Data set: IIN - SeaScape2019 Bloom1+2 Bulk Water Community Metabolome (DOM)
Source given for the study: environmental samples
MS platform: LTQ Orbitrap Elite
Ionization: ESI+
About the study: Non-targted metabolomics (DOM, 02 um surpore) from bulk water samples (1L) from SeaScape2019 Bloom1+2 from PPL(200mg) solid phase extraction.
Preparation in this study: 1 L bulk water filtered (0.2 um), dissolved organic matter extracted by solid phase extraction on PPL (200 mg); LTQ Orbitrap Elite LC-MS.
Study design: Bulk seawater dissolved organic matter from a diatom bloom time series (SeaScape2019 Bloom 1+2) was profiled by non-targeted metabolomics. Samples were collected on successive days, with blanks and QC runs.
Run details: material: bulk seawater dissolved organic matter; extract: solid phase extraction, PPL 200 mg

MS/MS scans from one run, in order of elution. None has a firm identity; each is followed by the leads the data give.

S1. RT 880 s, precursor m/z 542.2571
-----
{"mz": 321.1685, "i": 999} C18H25O5+
{"mz": 372.2053, "i": 265}
{"mz": 235.0957, "i": 212} C13H15O4+
{"mz": 330.1943, "i": 183}
{"mz": 340.1782, "i": 130}
{"mz": 482.3127, "i": 122}
{"mz": 253.1055, "i": 109} C13H17O5+
{"mz": 450.2869, "i": 107}
{"mz": 149.0224, "i": 85} C8H5O3+
{"mz": 101.0589, "i": 70} C5H9O2+
{"mz": 159.0642, "i": 70} C7H11O4+
{"mz": 193.0480, "i": 69}
{"mz": 217.0853, "i": 61} C13H13O3+
{"mz": 69.0692, "i": 58} C5H9+
{"mz": 89.0590, "i": 56} C4H9O2+
{"mz": 167.0332, "i": 50} C8H7O4+
{"mz": 390.2151, "i": 45}
{"mz": 207.0639, "i": 36}
{"mz": 117.0540, "i": 35}
{"mz": 133.0856, "i": 35}
{"mz": 517.2506, "i": 33}
{"mz": 298.1676, "i": 31}
-----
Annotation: Best ion formula, uncertain: C26H40NO11+. This ion alone may not settle the call.

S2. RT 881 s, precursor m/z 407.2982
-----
{"mz": 57.0331, "i": 999} C3H5O+
{"mz": 157.1219, "i": 983} C9H17O2+
{"mz": 115.0749, "i": 905} C6H11O2+
{"mz": 59.0488, "i": 648} C3H7O+
{"mz": 99.0800, "i": 489} C6H11O+
{"mz": 117.0906, "i": 377} C6H13O2+
{"mz": 81.0694, "i": 246} C6H9+
{"mz": 97.0643, "i": 131} C6H9O+
{"mz": 101.0956, "i": 115} C6H13O+
{"mz": 175.1330, "i": 48} C9H19O3+
{"mz": 69.0695, "i": 45} C5H9+
{"mz": 193.0490, "i": 43}
-----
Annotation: [M+H]+ of C21H42O7; best candidate, uncertain: C=CCOCC(C)OCC(C)OCC(C)OCC(C)OCC(C)OCC(C)O. Likely class: Organooxygen compounds.
Structure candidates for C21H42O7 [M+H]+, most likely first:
  C=CCOCC(C)OCC(C)OCC(C)OCC(C)OCC(C)OCC(C)O: 55%
  something else: 45%

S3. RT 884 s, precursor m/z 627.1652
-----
{"mz": 627.1653, "i": 999} precursor
{"mz": 569.1609, "i": 314} C27H30NaO12+ loss of C2H2O2
{"mz": 555.1824, "i": 129} C27H32NaO11+ loss of C2O3
{"mz": 193.0495, "i": 66} C10H9O4+
{"mz": 149.0231, "i": 57} C8H5O3+
{"mz": 337.1257, "i": 50} C15H22NaO7+
{"mz": 359.1066, "i": 40} C26H15O2+
{"mz": 281.1029, "i": 31}
{"mz": 525.1365, "i": 31}
{"mz": 291.0464, "i": 27} C12H12NaO7+
{"mz": 237.0762, "i": 27}
{"mz": 491.1539, "i": 25} C24H27O11+
{"mz": 497.1456, "i": 18}
{"mz": 122.0714, "i": 17}
{"mz": 157.0487, "i": 17} C7H9O4+
{"mz": 506.9594, "i": 16}
{"mz": 187.1115, "i": 16} C13H15O+
{"mz": 217.0857, "i": 16} C13H13O3+
{"mz": 565.0624, "i": 16}
{"mz": 189.0546, "i": 16} C11H9O3+
{"mz": 529.1633, "i": 12}
{"mz": 533.1068, "i": 11}
{"mz": 173.0972, "i": 11}
{"mz": 234.2894, "i": 11}
{"mz": 473.1666, "i": 11}
{"mz": 167.0921, "i": 11}
{"mz": 78.9321, "i": 11}
{"mz": 604.7408, "i": 10}
{"mz": 362.9865, "i": 10}
{"mz": 185.0961, "i": 10}
{"mz": 193.8968, "i": 10}
{"mz": 299.3210, "i": 10}
{"mz": 231.0040, "i": 10}
-----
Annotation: Best ion formula, uncertain: C29H32NaO14+.

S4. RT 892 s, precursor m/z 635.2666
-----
{"mz": 295.1170, "i": 999} C15H19O6+
{"mz": 323.1483, "i": 608} C17H23O6+
{"mz": 149.0230, "i": 575} C8H5O3+
{"mz": 207.0648, "i": 563} C11H11O4+
{"mz": 193.0491, "i": 266} C10H9O4+
{"mz": 189.0542, "i": 248} C11H9O3+
{"mz": 255.0851, "i": 215} C12H15O6+
{"mz": 443.1323, "i": 200} C23H23O9+
{"mz": 385.0903, "i": 175} C20H17O8+
{"mz": 341.0650, "i": 127} C18H13O7+
{"mz": 501.1740, "i": 116} C26H29O10+
{"mz": 313.1258, "i": 110}
{"mz": 635.2687, "i": 109} precursor
{"mz": 457.1493, "i": 108} C24H25O9+
{"mz": 247.0961, "i": 84} C14H15O4+
{"mz": 355.0810, "i": 80} C19H15O7+
{"mz": 233.0804, "i": 77} C13H13O4+
{"mz": 251.0913, "i": 59} C13H15O5+
{"mz": 171.0439, "i": 57} C11H7O2+
{"mz": 559.2153, "i": 51} C29H35O11+ loss of C3H8O2
{"mz": 265.1064, "i": 51} C14H17O5+
{"mz": 471.1635, "i": 48} C25H27O9+
{"mz": 519.1847, "i": 45} C26H31O11+
{"mz": 413.1223, "i": 44} C22H21O8+
{"mz": 403.1022, "i": 43} C20H19O9+
{"mz": 399.1071, "i": 41} C21H19O8+
{"mz": 309.1318, "i": 38}
-----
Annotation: Best ion formula, uncertain: C32H43O13+. This ion alone may not settle the call.

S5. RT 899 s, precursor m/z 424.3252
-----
{"mz": 157.1222, "i": 999} C9H17O2+
{"mz": 57.0332, "i": 498} C3H5O+
{"mz": 99.0802, "i": 368} C6H11O+
{"mz": 115.0752, "i": 295} C6H11O2+
{"mz": 59.0489, "i": 195} C3H7O+
{"mz": 117.0908, "i": 164} C6H13O2+
{"mz": 81.0697, "i": 90} C6H9+
{"mz": 101.0958, "i": 53} C6H13O+
{"mz": 175.1325, "i": 45} C9H19O3+
{"mz": 215.1638, "i": 32}
-----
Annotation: [M+NH4]+ of C21H42O7; best candidate, uncertain: C=CCOCC(C)OCC(C)OCC(C)OCC(C)OCC(C)OCC(C)O. Likely class: Organooxygen compounds.
Structure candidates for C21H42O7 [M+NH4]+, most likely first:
  C=CCOCC(C)OCC(C)OCC(C)OCC(C)OCC(C)OCC(C)O: 62%
  C=CCOC(C)COC(C)COC(C)COC(C)COC(C)COC(C)CO (in silico): 3%
  something else: 35%

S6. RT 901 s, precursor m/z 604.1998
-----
{"mz": 235.0960, "i": 999} C13H15O4+
{"mz": 210.0850, "i": 982}
{"mz": 193.0486, "i": 512} C10H9O4+
{"mz": 149.0228, "i": 276} C8H5O3+
{"mz": 208.0880, "i": 251} C15H12O+•
{"mz": 298.1378, "i": 220}
{"mz": 586.3080, "i": 193}
{"mz": 359.2190, "i": 178}
{"mz": 209.0911, "i": 129}
{"mz": 168.1012, "i": 83} C9H14NO2+
{"mz": 568.2972, "i": 81}
{"mz": 363.2150, "i": 73}
{"mz": 173.0950, "i": 53} C12H13O+
{"mz": 237.0733, "i": 52}
{"mz": 297.1436, "i": 48}
{"mz": 309.3720, "i": 47}
{"mz": 80.0487, "i": 42}
{"mz": 296.1395, "i": 41}
{"mz": 69.0693, "i": 40} C5H9+
{"mz": 129.0686, "i": 39}
{"mz": 387.2314, "i": 39}
{"mz": 558.1145, "i": 32}
{"mz": 438.2632, "i": 31}
{"mz": 74.9174, "i": 31}
-----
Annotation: Likely formula C29H30O13 ([M+NH4]+, ion C29H34NO13+). This ion alone may not settle the call.

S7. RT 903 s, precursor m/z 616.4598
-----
{"mz": 117.0906, "i": 999} C6H13O2+
{"mz": 59.0488, "i": 670} C3H7O+
{"mz": 175.1325, "i": 260} C9H19O3+
{"mz": 115.0750, "i": 100} C6H11O2+
{"mz": 233.1748, "i": 66} C12H25O4+
{"mz": 57.0331, "i": 46} C3H5O+
{"mz": 99.0800, "i": 43} C6H11O+
{"mz": 135.1013, "i": 36}
-----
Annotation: [M+NH4]+ of C30H62O11, probably PPG (10), CC(O)COC(C)COC(C)COC(C)COC(C)COC(C)COC(C)COC(C)COC(C)COC(C)CO. Likely class: Organooxygen compounds.
Structure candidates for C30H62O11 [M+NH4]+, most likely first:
  PPG (10), CC(O)COC(C)COC(C)COC(C)COC(C)COC(C)COC(C)COC(C)COC(C)COC(C)CO: 81%
  CC(O)COC(C)COC(C)COC(C)COC(C)COCC(C)OCC(C)OCC(C)OCC(C)OCC(C)O: 6%
  something else: 13%

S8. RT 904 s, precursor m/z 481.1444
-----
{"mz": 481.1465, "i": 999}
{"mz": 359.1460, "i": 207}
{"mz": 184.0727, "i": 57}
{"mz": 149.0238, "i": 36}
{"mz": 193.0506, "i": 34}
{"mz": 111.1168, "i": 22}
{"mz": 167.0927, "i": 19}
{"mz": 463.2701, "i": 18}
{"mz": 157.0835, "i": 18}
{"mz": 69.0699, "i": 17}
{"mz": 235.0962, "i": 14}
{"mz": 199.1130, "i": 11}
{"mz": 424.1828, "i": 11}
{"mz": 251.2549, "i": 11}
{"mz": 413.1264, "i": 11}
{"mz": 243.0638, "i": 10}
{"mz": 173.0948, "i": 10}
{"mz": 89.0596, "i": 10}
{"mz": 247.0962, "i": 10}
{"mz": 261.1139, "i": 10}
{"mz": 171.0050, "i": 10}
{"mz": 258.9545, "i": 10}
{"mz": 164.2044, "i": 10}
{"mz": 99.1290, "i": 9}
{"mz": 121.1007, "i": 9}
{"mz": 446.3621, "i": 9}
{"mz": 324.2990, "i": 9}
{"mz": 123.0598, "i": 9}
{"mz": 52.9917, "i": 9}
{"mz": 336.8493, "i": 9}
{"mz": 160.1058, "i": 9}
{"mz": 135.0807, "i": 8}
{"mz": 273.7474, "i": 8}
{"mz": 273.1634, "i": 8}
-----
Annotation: Best ion formula, uncertain: C24H26NaO9+. This ion alone may not settle the call.
